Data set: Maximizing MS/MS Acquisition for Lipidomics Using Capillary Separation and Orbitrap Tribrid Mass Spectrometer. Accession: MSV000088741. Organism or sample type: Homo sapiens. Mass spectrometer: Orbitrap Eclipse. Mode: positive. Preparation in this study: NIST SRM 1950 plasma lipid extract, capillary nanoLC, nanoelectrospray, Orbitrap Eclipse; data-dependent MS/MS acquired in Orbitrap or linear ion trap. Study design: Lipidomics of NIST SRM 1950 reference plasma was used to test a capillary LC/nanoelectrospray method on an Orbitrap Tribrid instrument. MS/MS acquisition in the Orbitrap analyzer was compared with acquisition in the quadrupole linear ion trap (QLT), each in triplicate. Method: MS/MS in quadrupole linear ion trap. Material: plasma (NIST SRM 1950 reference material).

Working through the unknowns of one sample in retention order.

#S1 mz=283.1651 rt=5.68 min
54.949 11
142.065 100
Best ion formula, uncertain: C14H23N2O4+. This scan alone may not settle the call.
Structure candidates for C7H11NO2 [2M+H]+, most likely first: 0.24 1-morpholin-4-ylprop-2-en-1-one, C=CC(=O)N1CCOCC1; 0.76 not listed
Peak assignments: 142.065 C10H8N+ (C4H15NO4 lost)

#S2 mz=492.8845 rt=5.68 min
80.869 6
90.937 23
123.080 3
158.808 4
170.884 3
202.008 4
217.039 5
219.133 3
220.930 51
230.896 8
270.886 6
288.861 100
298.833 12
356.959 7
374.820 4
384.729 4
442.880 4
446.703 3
Likely inorganic or metal-containing ion.

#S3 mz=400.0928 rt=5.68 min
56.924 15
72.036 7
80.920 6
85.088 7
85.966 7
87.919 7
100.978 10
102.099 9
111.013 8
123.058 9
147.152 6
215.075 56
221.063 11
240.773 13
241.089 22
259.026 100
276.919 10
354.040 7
Formula candidates: C17H17F3N3O3S+ (score 0.17, explains 55%).

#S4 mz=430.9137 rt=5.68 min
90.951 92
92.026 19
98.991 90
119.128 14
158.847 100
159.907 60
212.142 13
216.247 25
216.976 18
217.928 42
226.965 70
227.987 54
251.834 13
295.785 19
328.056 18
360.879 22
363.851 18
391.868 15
Likely inorganic or metal-containing ion.

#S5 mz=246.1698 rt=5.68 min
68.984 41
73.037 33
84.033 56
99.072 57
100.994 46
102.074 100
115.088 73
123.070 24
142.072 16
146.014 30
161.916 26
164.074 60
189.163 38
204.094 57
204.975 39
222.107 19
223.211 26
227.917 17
Best ion formula, uncertain: C12H24NO4+. This scan alone may not settle the call. Some main peaks are unassigned, so the spectrum may be mixed.

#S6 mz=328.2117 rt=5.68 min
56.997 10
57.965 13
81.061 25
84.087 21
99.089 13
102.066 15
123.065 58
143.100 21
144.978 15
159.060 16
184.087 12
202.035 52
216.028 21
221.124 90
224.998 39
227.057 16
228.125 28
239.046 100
Unassigned.

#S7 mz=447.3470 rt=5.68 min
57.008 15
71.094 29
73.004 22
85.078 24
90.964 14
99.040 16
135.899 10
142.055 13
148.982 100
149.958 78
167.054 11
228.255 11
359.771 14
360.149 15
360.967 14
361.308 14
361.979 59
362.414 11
Best ion formula, uncertain: C28H47O4+. Some main peaks are unassigned, so the spectrum may be mixed.

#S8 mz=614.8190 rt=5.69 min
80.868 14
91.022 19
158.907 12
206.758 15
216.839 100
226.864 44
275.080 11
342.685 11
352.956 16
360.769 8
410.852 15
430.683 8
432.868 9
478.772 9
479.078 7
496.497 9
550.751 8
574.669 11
Likely inorganic or metal-containing ion.

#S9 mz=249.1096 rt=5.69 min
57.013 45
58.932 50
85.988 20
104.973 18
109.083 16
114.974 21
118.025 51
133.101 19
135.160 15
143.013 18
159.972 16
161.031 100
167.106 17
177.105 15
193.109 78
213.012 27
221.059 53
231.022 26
Composition C12H18NaO4+; not identified further. This ion alone may not settle the call.

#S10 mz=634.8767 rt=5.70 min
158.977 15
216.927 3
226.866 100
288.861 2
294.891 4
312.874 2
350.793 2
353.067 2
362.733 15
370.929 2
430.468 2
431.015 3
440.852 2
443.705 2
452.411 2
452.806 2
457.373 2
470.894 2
Likely inorganic or metal-containing ion.

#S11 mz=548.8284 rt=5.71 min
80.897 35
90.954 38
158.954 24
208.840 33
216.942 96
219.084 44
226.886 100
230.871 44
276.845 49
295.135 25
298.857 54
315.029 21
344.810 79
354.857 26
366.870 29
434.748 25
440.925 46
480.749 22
Likely inorganic or metal-containing ion.

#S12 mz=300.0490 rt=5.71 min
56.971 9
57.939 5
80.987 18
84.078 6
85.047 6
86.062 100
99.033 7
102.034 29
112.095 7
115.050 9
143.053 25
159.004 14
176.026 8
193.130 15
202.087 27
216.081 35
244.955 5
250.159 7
No confident match or formula.

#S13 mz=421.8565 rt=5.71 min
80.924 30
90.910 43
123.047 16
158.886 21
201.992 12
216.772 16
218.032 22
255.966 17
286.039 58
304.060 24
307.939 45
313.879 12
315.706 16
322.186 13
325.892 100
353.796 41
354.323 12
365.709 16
Likely inorganic or metal-containing ion.

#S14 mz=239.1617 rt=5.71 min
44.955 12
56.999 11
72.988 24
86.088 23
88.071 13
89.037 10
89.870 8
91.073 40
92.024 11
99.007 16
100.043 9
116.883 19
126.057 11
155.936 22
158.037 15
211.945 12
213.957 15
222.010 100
No annotation.

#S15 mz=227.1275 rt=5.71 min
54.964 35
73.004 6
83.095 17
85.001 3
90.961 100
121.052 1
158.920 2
Composition C12H19O4+; not identified further. This scan alone may not settle the call. Some main peaks are unassigned, so the spectrum may be mixed.

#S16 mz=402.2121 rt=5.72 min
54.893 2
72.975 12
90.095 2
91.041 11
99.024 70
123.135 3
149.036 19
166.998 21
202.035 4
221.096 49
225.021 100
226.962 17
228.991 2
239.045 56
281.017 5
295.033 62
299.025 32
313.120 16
Likely siloxane background ion. This scan alone may not settle the call.

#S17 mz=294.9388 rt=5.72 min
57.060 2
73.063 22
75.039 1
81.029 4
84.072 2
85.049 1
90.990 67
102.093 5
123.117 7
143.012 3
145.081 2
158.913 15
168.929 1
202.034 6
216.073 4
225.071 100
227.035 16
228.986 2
Reads as salt cluster ion (C4O4F6Na3+). This scan alone may not settle the call.

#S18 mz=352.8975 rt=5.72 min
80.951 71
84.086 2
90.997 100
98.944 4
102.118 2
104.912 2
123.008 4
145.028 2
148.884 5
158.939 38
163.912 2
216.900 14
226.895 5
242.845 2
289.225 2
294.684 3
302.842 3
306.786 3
Likely inorganic or metal-containing ion.

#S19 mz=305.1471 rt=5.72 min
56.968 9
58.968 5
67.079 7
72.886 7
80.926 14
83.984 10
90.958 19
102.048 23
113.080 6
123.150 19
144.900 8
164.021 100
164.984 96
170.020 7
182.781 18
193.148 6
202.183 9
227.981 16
Composition C14H22N2NaO4+; not identified further. This scan alone may not settle the call. Some main peaks are unassigned, so the spectrum may be mixed.

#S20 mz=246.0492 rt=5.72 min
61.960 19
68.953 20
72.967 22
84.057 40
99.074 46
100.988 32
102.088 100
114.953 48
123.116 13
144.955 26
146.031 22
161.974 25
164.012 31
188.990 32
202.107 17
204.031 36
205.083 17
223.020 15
Unknown.

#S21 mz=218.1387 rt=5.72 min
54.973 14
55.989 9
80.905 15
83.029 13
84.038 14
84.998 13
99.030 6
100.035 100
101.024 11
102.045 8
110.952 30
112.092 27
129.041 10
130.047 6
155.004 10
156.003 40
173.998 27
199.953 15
Composition C10H20NO4+; not identified further. Some main peaks are unassigned, so the spectrum may be mixed.

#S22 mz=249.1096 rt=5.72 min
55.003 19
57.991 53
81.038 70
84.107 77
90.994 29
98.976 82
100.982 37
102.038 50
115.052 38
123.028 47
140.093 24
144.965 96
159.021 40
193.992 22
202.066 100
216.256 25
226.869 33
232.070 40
Best ion formula, uncertain: C12H18NaO4+. This ion alone may not settle the call. Some main peaks are unassigned, so the spectrum may be mixed.

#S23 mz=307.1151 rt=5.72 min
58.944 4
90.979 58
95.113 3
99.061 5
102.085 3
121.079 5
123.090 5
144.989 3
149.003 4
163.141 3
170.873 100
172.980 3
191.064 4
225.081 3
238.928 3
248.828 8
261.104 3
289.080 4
Best ion formula, uncertain: C14H20NaO6+. This ion alone may not settle the call. Some main peaks are unassigned, so the spectrum may be mixed.

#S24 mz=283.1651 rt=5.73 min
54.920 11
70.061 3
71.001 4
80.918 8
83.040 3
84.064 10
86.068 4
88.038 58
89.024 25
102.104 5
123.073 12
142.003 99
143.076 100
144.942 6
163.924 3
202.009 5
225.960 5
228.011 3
Best ion formula, uncertain: C14H23N2O4+. This scan alone may not settle the call. Some main peaks are unassigned, so the spectrum may be mixed.

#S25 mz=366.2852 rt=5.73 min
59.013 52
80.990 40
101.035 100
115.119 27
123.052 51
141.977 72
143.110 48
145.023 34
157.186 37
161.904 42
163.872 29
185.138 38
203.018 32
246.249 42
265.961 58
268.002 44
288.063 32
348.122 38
No annotation.
